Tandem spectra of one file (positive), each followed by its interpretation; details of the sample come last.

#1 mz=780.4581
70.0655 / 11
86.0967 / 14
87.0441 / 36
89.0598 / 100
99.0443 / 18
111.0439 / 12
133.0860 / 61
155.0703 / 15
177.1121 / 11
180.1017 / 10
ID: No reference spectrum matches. No formula scored well. Small ions: 155.0703 C8H11O3+, 133.0860 C6H13O3+, 99.0443 C5H7O2+, 89.0598 C4H9O2+, 87.0441 C4H7O2+, 86.0967 C5H12N+, 70.0655 C4H8N+. Possible markers: 133.0860 (polyethylene glycol unit), 89.0598 (polyethylene glycol unit). Elutes at 3.3 min.

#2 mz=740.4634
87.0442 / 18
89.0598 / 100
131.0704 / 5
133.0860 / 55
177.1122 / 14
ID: [M+NH4]+ of C32H66O17, probably HO-PEG16-OH, OCCOCCOCCOCCOCCOCCOCCOCCOCCOCCOCCOCCOCCOCCOCCOCCO. Class: Organooxygen compounds. Estimated probability 0.84. Elutes at 3.3 min.
Possible structures for C32H66O17 [M+NH4]+ (probability): HO-PEG16-OH, OCCOCCOCCOCCOCCOCCOCCOCCOCCOCCOCCOCCOCCOCCOCCOCCO (84%); other (16%)
Peak assignments: 177.1122: C8H17O4+ from *CCOCCOCCOCCO; 133.0860: C6H13O3+ from *CCOCCOCCO; 131.0704: C6H11O3+; 89.0598: C4H9O2+ from *CCOCCO; 87.0442: C4H7O2+

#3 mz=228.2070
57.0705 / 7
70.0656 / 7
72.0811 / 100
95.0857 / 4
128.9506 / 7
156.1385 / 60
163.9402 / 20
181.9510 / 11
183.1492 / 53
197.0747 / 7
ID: Best ion formula, uncertain: C12H26N3O+. Estimated probability 0.58. Elutes at 3.3 min.
Peak assignments: 183.1492: C10H19N2O+ loss of C2H7N; 156.1385: C9H18NO+ loss of C3H8N2; 95.0857: C7H11+; 72.0811: C4H10N+; 70.0656: C4H8N+; 57.0705: C4H9+

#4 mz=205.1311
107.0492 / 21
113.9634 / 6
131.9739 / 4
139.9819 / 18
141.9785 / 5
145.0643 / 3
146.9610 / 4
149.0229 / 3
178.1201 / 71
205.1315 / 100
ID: Ion formula C10H18N2NaO+; adduct and structure open. A better scan would help confirm this. Estimated probability 0.93. Elutes at 3.3 min.
Peak assignments: 205.1315: C10H18N2NaO+ precursor; 178.1201: C9H17NNaO+ loss of HCN; 107.0492: C7H7O+ loss of C3H11N2Na

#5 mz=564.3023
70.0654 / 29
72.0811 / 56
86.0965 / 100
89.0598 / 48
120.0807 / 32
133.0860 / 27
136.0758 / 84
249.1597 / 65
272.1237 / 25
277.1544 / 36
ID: Best ion formula, uncertain: C27H42N5O8+. Estimated probability 0.69. Elutes at 3.3 min.
Peak assignments: 277.1544: C15H21N2O3+; 272.1237: C11H18N3O5+; 249.1597: C14H21N2O2+; 136.0758: C8H10NO+; 120.0807: C8H10N+; 86.0965: C5H12N+; 72.0811: C4H10N+; 70.0654: C4H8N+

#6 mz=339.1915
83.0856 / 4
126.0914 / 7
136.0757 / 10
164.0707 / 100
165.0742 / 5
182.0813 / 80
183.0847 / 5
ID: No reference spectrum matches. Tentative formulas, best first: C17H27N2O5+, score 0.71. Top candidate: [M+H]+ of C17H26N2O5. Assuming C17H27N2O5+: assigned ions: 182.0813 C9H12NO3+, 164.0707 C9H10NO2+, 136.0757 C8H10NO+, 126.0914 C7H12NO+. Elutes at 3.4 min.

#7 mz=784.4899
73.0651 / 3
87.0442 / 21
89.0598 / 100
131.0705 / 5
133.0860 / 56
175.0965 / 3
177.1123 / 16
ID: [M+NH4]+ of C34H70O18, probably HO-PEG17-OH, OCCOCCOCCOCCOCCOCCOCCOCCOCCOCCOCCOCCOCCOCCOCCOCCOCCO. Class: Organooxygen compounds. Estimated probability 0.87. Elutes at 3.4 min.
Possible structures for C34H70O18 [M+NH4]+ (probability): HO-PEG17-OH, OCCOCCOCCOCCOCCOCCOCCOCCOCCOCCOCCOCCOCCOCCOCCOCCOCCO (87%); other (13%)
Peak assignments: 177.1123: C8H17O4+ from *CCOCCOCCOCCO; 133.0860: C6H13O3+ from *CCOCCOCCO; 131.0705: C6H11O3+; 89.0598: C4H9O2+ from *CCOCCO; 87.0442: C4H7O2+

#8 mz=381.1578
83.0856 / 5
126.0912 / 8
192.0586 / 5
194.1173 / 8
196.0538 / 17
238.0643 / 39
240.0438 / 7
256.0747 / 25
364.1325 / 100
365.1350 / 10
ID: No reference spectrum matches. Tentative formulas, best first: C17H25N4O4S+, score 0.56. Top candidate: [M+H]+ of C17H24N4O4S. Assuming C17H25N4O4S+: assigned ions: 364.1325 C17H22N3O4S+, 256.0747 C10H14N3O3S+, 240.0438 C9H10N3O3S+, 238.0643 C10H12N3O2S+, 196.0538 C8H10N3OS+, 194.1173 C11H16NO2+, 192.0586 C9H10N3S+, 126.0912 C7H12NO+, 83.0856 C6H11+. Precursor loses NH3 to 364.1325. Elutes at 3.4 min.

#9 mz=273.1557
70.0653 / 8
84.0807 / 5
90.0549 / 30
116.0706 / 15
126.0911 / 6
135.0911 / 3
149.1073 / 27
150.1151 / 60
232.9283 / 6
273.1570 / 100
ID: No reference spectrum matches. Tentative formulas, best first: C11H21N4O4+, score 0.34. Small ions: 149.1073 C9H13N2+, 116.0706 C5H10NO2+, 90.0549 C3H8NO2+, 84.0807 C5H10N+, 70.0653 C4H8N+. Elutes at 3.4 min.

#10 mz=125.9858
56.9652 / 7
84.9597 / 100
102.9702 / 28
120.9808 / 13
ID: Likely calcium adduct ion: CaC3H4NO2+. Estimated probability 0.65. Elutes at 3.4 min.

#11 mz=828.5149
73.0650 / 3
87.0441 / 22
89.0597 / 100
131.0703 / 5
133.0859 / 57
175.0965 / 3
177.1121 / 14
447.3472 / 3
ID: [M+NH4]+ of C36H74O19, probably OCCOCCOCCOCCOCCOCCOCCOCCOCCOCCOCCOCCOCCOCCOCCOCCOCCOCCO. Class: Organooxygen compounds. Estimated probability 0.70. Elutes at 3.4 min.
Possible structures for C36H74O19 [M+NH4]+ (probability): OCCOCCOCCOCCOCCOCCOCCOCCOCCOCCOCCOCCOCCOCCOCCOCCOCCOCCO (70%); other (30%)
Peak assignments: 177.1121: C8H17O4+ from *CCOCCOCCOCCO; 133.0859: C6H13O3+ from *CCOCCOCCO; 131.0703: C6H11O3+; 89.0597: C4H9O2+ from *CCOCCO; 87.0441: C4H7O2+

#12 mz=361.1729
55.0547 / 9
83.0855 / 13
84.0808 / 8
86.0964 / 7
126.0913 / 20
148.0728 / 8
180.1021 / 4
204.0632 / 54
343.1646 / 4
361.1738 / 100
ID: Best ion formula, uncertain: C17H26N2NaO5+. This ion alone may not settle the call. Estimated probability 0.67. Elutes at 3.4 min.
Peak assignments: 361.1738: C17H26N2NaO5+ precursor; 204.0632: C9H11NNaO3+; 180.1021: C10H14NO2+; 148.0728: C7H11NNaO+; 126.0913: C7H12NO+; 86.0964: C5H12N+; 84.0808: C5H10N+; 83.0855: C6H11+; 55.0547: C4H7+

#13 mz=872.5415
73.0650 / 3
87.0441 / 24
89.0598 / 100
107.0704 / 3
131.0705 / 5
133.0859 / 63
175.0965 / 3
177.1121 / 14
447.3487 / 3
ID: [M+NH4]+ of C38H78O20, probably OCCOCCOCCOCCOCCOCCOCCOCCOCCOCCOCCOCCOCCOCCOCCOCCOCCOCCOCCO. Class: Organooxygen compounds. Estimated probability 0.73. Elutes at 3.5 min.
Possible structures for C38H78O20 [M+NH4]+ (probability): OCCOCCOCCOCCOCCOCCOCCOCCOCCOCCOCCOCCOCCOCCOCCOCCOCCOCCOCCO (73%); other (27%)
Peak assignments: 177.1121: C8H17O4+ from *CCOCCOCCOCCO; 133.0859: C6H13O3+ from *CCOCCOCCO; 131.0705: C6H11O3+; 89.0598: C4H9O2+ from *CCOCCO; 87.0441: C4H7O2+

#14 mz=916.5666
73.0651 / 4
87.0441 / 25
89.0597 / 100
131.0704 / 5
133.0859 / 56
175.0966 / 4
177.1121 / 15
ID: [M+NH4]+ of C40H82O21, probably OCCOCCOCCOCCOCCOCCOCCOCCOCCOCCOCCOCCOCCOCCOCCOCCOCCOCCOCCOCCO. Class: Organooxygen compounds. Estimated probability 0.77. Elutes at 3.5 min.
Possible structures for C40H82O21 [M+NH4]+ (probability): OCCOCCOCCOCCOCCOCCOCCOCCOCCOCCOCCOCCOCCOCCOCCOCCOCCOCCOCCOCCO (77%); other (23%)
Peak assignments: 177.1121: C8H17O4+ from *CCOCCOCCOCCO; 133.0859: C6H13O3+ from *CCOCCOCCO; 131.0704: C6H11O3+; 89.0597: C4H9O2+ from *CCOCCO; 87.0441: C4H7O2+

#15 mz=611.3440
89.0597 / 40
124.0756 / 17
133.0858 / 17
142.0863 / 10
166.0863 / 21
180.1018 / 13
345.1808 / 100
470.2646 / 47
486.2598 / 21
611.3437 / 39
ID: Likely formula C33H46N4O7 ([M+H]+, ion C33H47N4O7+). Class: Tetrapyrroles and derivatives. Estimated probability 0.84. Elutes at 3.5 min.
Possible structures for C33H46N4O7 [M+H]+ (probability): CCC1C(C=C2NC(Cc3[nH]c(CC4NC(=O)C(C(C)O)=C4C)c(C)c3CCC(=O)O)=C(CCC(=O)O)C2C)NC(=O)C1C (9%); CCC1C(CC2=NC(Cc3[nH]c(CC4NC(=O)C(CCO)=C4C)c(C)c3CCC(=O)O)C(CCC(=O)O)=C2C)NC(=O)C1C (in silico) (7%); CCC1=C(C)C(Cc2[nH]c(Cc3[nH]c(CC4NC(=O)C(C)C4CCO)c(C)c3CCC(=O)O)c(CCC(=O)O)c2C)NC1=O (in silico) (4%); other (80%)
Peak assignments: 611.3437: C33H47N4O7+ precursor; 486.2598: C26H36N3O6+; 470.2646: C26H36N3O5+; 345.1808: C19H25N2O4+; 180.1018: C10H14NO2+; 166.0863: C9H12NO2+; 142.0863: C7H12NO2+; 124.0756: C7H10NO+

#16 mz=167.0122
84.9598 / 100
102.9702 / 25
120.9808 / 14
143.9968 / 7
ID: Likely inorganic or metal-containing ion. Estimated probability 0.80. Elutes at 3.6 min.

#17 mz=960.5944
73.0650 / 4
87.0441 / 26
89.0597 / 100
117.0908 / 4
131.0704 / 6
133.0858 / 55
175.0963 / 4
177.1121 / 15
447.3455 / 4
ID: [M+NH4]+ of C42H86O22, probably OCCOCCOCCOCCOCCOCCOCCOCCOCCOCCOCCOCCOCCOCCOCCOCCOCCOCCOCCOCCOCCO. Class: Organooxygen compounds. Estimated probability 0.77. Elutes at 3.6 min.
Possible structures for C42H86O22 [M+NH4]+ (probability): OCCOCCOCCOCCOCCOCCOCCOCCOCCOCCOCCOCCOCCOCCOCCOCCOCCOCCOCCOCCOCCO (77%); other (23%)
Peak assignments: 177.1121: C8H17O4+ from *CCOCCOCCOCCO; 175.0963: C8H15O4+; 133.0858: C6H13O3+ from *CCOCCOCCO; 131.0704: C6H11O3+; 89.0597: C4H9O2+ from *CCOCCO; 87.0441: C4H7O2+

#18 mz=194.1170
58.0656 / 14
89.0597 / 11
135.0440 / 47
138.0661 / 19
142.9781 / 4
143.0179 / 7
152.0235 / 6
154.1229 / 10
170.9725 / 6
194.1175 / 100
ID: Likely formula C11H15NO2 ([M+H]+, ion C11H16NO2+). Estimated probability 0.88. Elutes at 3.6 min.
Possible structures for C11H15NO2 [M+H]+ (probability): Butyl 4-aminobenzoate, CCCCOC(=O)c1ccc(N)cc1 (8%); CNC(C)Cc1cccc(C(=O)O)c1 (in silico) (3%); other (89%)
Peak assignments: 194.1175: C11H16NO2+ precursor; 135.0440: C8H7O2+ loss of C3H9N; 58.0656: C3H8N+

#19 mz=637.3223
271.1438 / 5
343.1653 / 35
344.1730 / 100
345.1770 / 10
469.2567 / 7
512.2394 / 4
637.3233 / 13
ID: Likely formula C17H22N2O4 ([2M+H]+, ion C34H45N4O8+). This ion alone may not settle the call. Estimated probability 0.82. Elutes at 3.6 min.
Peak assignments: 637.3233: C34H45N4O8+ precursor; 512.2394: C27H34N3O7+; 344.1730: C19H24N2O4+•; 343.1653: C19H23N2O4+; 271.1438: C16H19N2O2+

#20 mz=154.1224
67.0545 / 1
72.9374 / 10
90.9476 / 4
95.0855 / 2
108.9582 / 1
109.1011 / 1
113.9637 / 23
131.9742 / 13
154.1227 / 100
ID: Ion formula C9H16NO+; adduct and structure open. Elutes at 3.8 min.

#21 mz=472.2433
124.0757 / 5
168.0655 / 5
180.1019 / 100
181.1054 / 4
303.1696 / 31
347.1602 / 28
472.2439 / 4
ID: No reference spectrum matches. Tentative formulas, best first: C25H34N3O6+, score 0.43. Elutes at 3.8 min.

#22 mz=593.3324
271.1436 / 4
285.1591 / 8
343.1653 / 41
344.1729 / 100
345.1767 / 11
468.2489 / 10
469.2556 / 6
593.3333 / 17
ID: Likely formula C33H44N4O6 ([M+H]+, ion C33H45N4O6+). Class: Tetrapyrroles and derivatives. Estimated probability 0.74. Elutes at 3.8 min.
Possible structures for C33H44N4O6 [M+H]+ (probability): CCC1=C(C)C(Cc2[nH]c(C=C3N=C(CC4NC(=O)C(C)C4CC)C(C)=C3CCC(=O)O)c(CCC(=O)O)c2C)NC1=O (in silico) (16%); other (84%)
Peak assignments: 593.3333: C33H45N4O6+ precursor; 468.2489: C26H34N3O5+; 344.1729: C19H24N2O4+•; 343.1653: C19H23N2O4+; 285.1591: C17H21N2O2+

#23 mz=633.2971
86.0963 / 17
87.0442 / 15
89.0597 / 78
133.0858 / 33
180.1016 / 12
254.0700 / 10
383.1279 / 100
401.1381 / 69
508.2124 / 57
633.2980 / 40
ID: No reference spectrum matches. No formula scored well. Small ions: 133.0858 C6H13O3+, 89.0597 C4H9O2+, 87.0442 C4H7O2+, 86.0963 C5H12N+. Possible markers: 133.0858 (polyethylene glycol unit), 89.0597 (polyethylene glycol unit), 86.0963 (leucine or isoleucine immonium). Elutes at 3.9 min.

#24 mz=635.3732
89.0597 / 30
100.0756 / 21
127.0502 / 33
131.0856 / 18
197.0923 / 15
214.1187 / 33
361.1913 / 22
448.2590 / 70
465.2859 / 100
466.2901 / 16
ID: [M+H]+ of C35H50N6O3S, probably CC(C)c1nc(CN(C)C(=O)NC(CCN2CCOCC2)C(=O)NC(CCC(N)Cc2ccccc2)Cc2ccccc2)cs1. Class: Carboxylic acids and derivatives. Estimated probability 0.73. Elutes at 3.9 min.
Possible structures for C35H50N6O3S [M+H]+ (probability): CC(C)c1nc(CN(C)C(=O)NC(CCN2CCOCC2)C(=O)NC(CCC(N)Cc2ccccc2)Cc2ccccc2)cs1 (73%); other (27%)
Peak assignments: 465.2859: C27H37N4O3+; 448.2590: C27H34N3O3+; 361.1913: C23H25N2O2+; 214.1187: C9H16N3O3+; 197.0923: C9H13N2O3+; 131.0856: C10H11+; 127.0502: C5H7N2O2+; 100.0756: C5H10NO+ methylene-morpholinium

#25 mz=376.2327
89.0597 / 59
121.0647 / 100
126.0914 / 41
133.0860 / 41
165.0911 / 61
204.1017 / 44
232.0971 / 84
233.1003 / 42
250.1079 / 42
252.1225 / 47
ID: Ion formula C18H34NO7+; adduct and structure open. Class: Phenol ethers. A better scan would help confirm this. Estimated probability 0.96. Elutes at 3.9 min.
Peak assignments: 204.1017: C12H14NO2+; 165.0911: C10H13O2+; 133.0860: C6H13O3+; 121.0647: C8H9O+; 89.0597: C4H9O2+

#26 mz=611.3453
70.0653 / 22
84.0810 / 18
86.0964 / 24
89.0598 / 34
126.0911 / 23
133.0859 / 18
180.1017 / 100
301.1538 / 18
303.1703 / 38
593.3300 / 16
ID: Likely formula C33H46N4O7 ([M+H]+, ion C33H47N4O7+). A better scan would help confirm this. Estimated probability 0.70. Elutes at 3.9 min.
Peak assignments: 303.1703: C17H23N2O3+; 301.1538: C17H21N2O3+; 180.1017: C10H14NO2+; 126.0911: C7H12NO+; 86.0964: C5H12N+; 84.0810: C5H10N+; 70.0653: C4H8N+

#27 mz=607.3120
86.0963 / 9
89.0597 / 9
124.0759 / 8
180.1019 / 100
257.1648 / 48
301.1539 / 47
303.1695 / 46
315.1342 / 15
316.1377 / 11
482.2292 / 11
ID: Likely formula C33H42N4O7 ([M+H]+, ion C33H43N4O7+). Class: Tetrapyrroles and derivatives. Estimated probability 0.90. Elutes at 4.0 min.
Peak assignments: 482.2292: C26H32N3O6+; 315.1342: C17H19N2O4+; 303.1695: C17H23N2O3+; 301.1539: C17H21N2O3+; 257.1648: C16H21N2O+; 180.1019: C10H14NO2+; 124.0759: C7H10NO+; 86.0963: C5H12N+

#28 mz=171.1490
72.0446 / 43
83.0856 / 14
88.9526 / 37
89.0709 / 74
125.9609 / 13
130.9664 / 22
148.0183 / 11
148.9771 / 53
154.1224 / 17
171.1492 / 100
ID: Ion formula C9H19N2O+; adduct and structure open. Elutes at 4.0 min.

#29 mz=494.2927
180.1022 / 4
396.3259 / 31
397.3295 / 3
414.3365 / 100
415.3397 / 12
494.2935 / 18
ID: Best ion formula, uncertain: C27H44NO5S+. Estimated probability 0.74. Elutes at 4.0 min.
Peak assignments: 494.2935: C27H44NO5S+ precursor; 414.3365: C27H44NO2+ loss of SO3; 396.3259: C27H42NO+ loss of H2O4S; 180.1022: C10H14NO2+

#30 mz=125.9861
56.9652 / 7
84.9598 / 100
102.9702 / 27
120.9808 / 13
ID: Likely calcium adduct ion: CaC3H4NO2+. Estimated probability 0.65. Elutes at 4.0 min.

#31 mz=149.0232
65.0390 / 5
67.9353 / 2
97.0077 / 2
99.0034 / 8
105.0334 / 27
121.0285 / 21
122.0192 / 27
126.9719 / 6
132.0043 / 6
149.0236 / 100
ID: Ion formula C8H5O3+; adduct and structure open. A better scan would help confirm this. Estimated probability 0.97. Elutes at 4.0 min.
Peak assignments: 149.0236: C8H5O3+ precursor; 121.0285: C7H5O2+ loss of CO; 105.0334: C7H5O+ loss of CO2; 65.0390: C5H5+ loss of C3O3

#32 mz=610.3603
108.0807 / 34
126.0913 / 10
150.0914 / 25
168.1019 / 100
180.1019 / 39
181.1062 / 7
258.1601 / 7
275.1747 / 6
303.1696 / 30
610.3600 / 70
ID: Best ion formula, uncertain: C33H48N5O6+. Class: Tetrapyrroles and derivatives. Estimated probability 0.73. Elutes at 4.0 min.
Peak assignments: 610.3600: C33H48N5O6+ precursor; 303.1696: C17H23N2O3+; 275.1747: C16H23N2O2+; 258.1601: C15H20N3O+; 180.1019: C10H14NO2+; 168.1019: C9H14NO2+; 150.0914: C9H12NO+; 126.0913: C7H12NO+; 108.0807: C7H10N+

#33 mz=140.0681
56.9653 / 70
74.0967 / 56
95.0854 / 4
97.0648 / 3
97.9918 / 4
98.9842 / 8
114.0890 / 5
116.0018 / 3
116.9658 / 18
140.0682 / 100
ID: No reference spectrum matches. No formula scored well. Elutes at 4.0 min.

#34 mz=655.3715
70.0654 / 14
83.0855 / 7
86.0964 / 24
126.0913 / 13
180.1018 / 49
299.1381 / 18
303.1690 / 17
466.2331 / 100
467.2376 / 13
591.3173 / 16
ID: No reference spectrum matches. No formula scored well. Small ions: 126.0913 C7H12NO+, 86.0964 C5H12N+, 83.0855 C6H11+, 70.0654 C4H8N+. Possible markers: 86.0964 (leucine or isoleucine immonium). Elutes at 4.0 min.

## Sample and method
Organism: Homo sapiens
MS platform: Q Exactive
Preparation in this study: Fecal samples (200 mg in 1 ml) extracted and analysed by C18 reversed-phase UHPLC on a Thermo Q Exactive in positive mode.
Run details: material: stool; method: C18 RP UHPLC positive, Q Exactive; treatment: stored in buffer
Project: Neurogerm Core buffer-stored samples.
Tags: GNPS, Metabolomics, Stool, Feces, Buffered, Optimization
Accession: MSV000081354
